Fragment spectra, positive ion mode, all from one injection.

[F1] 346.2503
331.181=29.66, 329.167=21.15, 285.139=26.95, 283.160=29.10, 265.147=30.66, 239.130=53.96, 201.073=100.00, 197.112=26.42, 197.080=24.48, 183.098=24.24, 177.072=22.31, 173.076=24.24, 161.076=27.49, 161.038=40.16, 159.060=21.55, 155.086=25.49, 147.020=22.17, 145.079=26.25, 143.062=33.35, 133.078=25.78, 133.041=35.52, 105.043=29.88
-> Low-mass fragments fit 155.086 C12H11+. Formula: undetermined. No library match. RT 208 s.

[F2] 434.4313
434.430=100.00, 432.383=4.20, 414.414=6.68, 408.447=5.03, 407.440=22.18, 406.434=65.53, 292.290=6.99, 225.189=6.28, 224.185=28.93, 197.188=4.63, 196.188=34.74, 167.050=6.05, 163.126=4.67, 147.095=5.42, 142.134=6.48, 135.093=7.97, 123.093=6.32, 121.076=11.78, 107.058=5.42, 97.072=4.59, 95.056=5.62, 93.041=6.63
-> Mass differences fit CO to 406.434. Low-mass fragments fit 142.134 C7H16N3+, 121.076 C7H9N2+. Formula: undetermined. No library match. RT 445 s.

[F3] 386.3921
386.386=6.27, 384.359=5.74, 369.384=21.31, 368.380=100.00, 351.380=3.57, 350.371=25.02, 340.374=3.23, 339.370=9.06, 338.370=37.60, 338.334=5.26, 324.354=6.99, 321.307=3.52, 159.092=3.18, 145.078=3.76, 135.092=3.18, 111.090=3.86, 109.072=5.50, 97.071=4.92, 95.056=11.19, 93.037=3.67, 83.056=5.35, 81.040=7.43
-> Mass differences fit H2O to 368.380, 2 H2O to 350.371. Formula: undetermined. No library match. RT 380 s.

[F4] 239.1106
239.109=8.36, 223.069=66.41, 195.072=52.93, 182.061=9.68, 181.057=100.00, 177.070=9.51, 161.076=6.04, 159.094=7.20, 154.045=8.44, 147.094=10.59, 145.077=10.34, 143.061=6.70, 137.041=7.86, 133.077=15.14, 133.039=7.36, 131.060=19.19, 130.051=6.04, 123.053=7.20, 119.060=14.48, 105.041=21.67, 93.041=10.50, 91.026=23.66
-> Formula: undetermined. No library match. RT 167 s.

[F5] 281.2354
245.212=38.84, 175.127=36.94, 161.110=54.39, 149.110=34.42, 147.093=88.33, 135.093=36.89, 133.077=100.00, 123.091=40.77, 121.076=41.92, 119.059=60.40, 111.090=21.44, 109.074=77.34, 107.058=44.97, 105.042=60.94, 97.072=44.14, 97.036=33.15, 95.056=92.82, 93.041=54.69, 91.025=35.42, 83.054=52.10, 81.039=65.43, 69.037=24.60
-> Formula: undetermined. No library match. RT 316 s.

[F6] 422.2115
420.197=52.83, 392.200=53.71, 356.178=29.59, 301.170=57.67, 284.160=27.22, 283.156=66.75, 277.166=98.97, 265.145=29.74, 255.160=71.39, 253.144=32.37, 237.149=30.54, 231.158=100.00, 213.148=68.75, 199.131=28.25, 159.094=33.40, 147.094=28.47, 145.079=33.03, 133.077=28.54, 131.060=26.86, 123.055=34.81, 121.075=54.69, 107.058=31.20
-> Mass differences fit CH2O to 392.200. Low-mass fragments fit 131.060 C8H7N2+. Formula: undetermined. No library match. RT 203 s.

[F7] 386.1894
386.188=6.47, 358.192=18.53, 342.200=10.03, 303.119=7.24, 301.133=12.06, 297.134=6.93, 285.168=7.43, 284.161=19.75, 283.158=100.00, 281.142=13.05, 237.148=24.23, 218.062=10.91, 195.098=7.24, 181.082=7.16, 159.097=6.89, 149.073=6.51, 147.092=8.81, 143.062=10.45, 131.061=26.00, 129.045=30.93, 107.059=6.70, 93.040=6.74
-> Low-mass fragments fit 147.092 C9H11N2+, 131.061 C8H7N2+, 129.045 C8H5N2+. Formula: undetermined. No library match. RT 227 s.

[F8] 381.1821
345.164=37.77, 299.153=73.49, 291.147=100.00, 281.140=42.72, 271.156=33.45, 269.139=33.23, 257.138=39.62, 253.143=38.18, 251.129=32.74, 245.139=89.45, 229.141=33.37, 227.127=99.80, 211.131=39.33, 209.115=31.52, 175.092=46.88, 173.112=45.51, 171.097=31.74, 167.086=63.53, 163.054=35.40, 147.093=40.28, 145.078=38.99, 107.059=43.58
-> Tentative composition C22H25N2O4+. RT 206 s.

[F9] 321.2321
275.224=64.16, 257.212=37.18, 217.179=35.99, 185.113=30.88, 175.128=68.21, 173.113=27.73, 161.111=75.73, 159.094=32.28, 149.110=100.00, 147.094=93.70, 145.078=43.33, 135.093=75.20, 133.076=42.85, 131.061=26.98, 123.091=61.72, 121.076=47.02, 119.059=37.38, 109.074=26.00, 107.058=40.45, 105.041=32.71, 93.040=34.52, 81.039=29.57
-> Low-mass fragments fit 133.076 C8H9N2+, 121.076 C7H9N2+. Formula: undetermined. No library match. RT 242 s.

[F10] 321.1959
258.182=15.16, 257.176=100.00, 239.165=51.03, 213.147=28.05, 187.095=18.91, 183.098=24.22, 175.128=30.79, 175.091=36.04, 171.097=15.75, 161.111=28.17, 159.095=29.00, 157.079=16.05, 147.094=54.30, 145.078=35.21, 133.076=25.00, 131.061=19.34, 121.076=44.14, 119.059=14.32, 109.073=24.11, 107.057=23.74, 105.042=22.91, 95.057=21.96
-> Low-mass fragments fit 133.076 C8H9N2+, 121.076 C7H9N2+. Formula: undetermined. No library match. RT 224 s.

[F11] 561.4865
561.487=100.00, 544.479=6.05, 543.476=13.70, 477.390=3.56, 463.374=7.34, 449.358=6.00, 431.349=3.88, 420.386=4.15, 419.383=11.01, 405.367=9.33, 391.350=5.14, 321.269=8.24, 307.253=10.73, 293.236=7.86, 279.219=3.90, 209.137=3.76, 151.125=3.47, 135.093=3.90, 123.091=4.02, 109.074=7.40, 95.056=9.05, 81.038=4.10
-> Mass differences fit H2O to 543.476. Low-mass fragments fit 123.091 C7H11N2+. Formula: undetermined. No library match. RT 315 s.

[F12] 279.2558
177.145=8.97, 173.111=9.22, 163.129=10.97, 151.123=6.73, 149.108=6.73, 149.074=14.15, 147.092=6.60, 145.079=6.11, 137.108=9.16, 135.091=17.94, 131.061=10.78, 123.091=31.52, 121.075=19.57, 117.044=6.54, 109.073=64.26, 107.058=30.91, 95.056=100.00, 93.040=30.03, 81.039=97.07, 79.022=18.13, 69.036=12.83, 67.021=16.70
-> Low-mass fragments fit 151.123 C9H15N2+, 135.091 C8H11N2+. Formula: undetermined. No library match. RT 301 s.

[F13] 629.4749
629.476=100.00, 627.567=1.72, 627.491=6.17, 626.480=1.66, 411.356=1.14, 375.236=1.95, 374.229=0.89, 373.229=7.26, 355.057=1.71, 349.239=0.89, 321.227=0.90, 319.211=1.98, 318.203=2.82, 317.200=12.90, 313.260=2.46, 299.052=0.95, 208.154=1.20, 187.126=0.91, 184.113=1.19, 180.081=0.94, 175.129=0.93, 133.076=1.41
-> Low-mass fragments fit 133.076 C8H9N2+. Formula: undetermined. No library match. RT 453 s.

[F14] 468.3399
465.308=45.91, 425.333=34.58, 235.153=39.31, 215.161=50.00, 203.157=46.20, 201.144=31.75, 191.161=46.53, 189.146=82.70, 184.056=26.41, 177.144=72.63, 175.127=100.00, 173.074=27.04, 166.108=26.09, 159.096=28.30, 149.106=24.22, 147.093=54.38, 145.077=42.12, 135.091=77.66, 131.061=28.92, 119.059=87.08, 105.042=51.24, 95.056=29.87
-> Mass differences fit HNCO to 425.333. Low-mass fragments fit 135.091 C8H11N2+, 131.061 C8H7N2+. Formula: undetermined. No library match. RT 331 s.

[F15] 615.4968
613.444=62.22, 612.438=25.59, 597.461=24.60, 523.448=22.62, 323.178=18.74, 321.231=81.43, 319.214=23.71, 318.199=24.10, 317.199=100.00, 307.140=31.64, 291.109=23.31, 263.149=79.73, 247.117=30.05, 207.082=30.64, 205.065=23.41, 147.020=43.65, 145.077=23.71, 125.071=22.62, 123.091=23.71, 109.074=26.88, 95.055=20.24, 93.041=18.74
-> Low-mass fragments fit 125.071 C6H9N2O+. Formula: undetermined. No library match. RT 401 s.

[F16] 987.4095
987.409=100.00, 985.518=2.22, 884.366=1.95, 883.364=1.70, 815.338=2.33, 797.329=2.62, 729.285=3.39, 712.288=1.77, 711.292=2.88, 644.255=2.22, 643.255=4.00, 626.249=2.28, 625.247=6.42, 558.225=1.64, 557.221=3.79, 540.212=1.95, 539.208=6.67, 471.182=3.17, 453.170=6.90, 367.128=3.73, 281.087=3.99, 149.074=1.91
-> Ion C44H68NaO23+, likely [M+Na]+ of C44H68O23; structure open. RT 294 s.

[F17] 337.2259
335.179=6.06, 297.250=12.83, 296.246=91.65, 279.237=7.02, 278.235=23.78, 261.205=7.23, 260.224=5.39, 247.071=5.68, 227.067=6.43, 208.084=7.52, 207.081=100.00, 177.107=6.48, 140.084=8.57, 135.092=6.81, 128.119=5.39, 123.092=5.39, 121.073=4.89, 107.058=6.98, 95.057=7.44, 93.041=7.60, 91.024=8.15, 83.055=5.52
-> Low-mass fragments fit 135.092 C8H11N2+, 123.092 C7H11N2+. Formula: undetermined. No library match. RT 321 s.

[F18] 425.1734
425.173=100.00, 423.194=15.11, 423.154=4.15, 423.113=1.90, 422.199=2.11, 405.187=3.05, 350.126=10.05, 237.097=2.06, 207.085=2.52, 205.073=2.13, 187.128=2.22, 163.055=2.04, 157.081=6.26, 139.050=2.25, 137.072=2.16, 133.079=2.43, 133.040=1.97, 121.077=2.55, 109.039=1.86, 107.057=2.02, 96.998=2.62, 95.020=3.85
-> Low-mass fragments fit 139.050 C6H7N2O2+, 109.039 C5H5N2O+. Formula: undetermined. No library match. RT 169 s.

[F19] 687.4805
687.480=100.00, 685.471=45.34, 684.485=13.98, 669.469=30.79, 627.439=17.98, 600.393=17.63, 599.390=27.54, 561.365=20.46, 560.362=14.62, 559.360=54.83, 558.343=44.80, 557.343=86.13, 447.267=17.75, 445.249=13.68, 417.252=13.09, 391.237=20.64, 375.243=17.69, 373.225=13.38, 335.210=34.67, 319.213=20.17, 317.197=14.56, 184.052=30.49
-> Mass differences fit H2O to 669.469. Formula: undetermined. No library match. RT 401 s.

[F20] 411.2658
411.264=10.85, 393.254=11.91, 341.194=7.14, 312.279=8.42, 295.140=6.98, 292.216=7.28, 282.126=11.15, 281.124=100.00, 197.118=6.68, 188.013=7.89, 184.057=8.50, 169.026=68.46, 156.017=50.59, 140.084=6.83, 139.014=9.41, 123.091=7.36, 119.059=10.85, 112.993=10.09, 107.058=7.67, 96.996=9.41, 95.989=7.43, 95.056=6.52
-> Mass differences fit H2O to 393.254. Low-mass fragments fit 139.014 C5H3N2O3+, 123.091 C7H11N2+. Formula: undetermined. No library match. RT 305 s.

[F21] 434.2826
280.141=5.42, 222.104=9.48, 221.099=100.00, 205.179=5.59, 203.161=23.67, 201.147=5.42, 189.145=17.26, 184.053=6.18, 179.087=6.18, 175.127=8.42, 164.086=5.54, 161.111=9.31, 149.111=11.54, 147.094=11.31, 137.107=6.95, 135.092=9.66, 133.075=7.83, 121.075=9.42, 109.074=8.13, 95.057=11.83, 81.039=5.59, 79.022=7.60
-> Low-mass fragments fit 137.107 C8H13N2+, 135.092 C8H11N2+. Formula: undetermined. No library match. RT 352 s.

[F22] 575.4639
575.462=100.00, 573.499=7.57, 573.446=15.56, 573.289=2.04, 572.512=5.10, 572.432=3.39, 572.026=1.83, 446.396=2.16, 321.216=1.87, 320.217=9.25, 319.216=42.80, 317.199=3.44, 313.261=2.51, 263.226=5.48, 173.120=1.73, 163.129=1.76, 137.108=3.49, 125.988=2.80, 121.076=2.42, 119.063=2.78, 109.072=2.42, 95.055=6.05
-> Low-mass fragments fit 137.108 C8H13N2+, 121.076 C7H9N2+. Formula: undetermined. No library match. RT 463 s.

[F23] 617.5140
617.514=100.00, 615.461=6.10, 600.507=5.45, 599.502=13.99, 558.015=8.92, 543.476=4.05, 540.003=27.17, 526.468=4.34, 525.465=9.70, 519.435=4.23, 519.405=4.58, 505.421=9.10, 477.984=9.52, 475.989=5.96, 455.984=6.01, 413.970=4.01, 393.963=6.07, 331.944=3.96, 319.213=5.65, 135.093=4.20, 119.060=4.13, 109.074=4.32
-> Mass differences fit H2O to 599.502. Formula: undetermined. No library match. RT 409 s.

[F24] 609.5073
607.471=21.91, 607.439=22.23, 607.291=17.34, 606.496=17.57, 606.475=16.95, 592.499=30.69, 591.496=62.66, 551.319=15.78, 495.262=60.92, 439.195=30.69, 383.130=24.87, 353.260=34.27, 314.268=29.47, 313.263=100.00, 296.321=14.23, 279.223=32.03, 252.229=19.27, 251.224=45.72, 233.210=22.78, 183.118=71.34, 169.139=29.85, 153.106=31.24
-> Mass differences fit H2O to 591.496. Formula: undetermined. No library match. RT 470 s.

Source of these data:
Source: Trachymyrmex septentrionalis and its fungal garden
Acquired on: impact HD
Study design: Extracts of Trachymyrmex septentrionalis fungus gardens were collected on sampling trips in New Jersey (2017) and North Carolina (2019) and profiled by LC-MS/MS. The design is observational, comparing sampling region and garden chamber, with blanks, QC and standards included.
Chamber: bottom
Extract: dichloromethane:methanol 2:1
Latitude and longitude as deposited: 39.71 N, 74.66 W
Material: fungus garden
Project: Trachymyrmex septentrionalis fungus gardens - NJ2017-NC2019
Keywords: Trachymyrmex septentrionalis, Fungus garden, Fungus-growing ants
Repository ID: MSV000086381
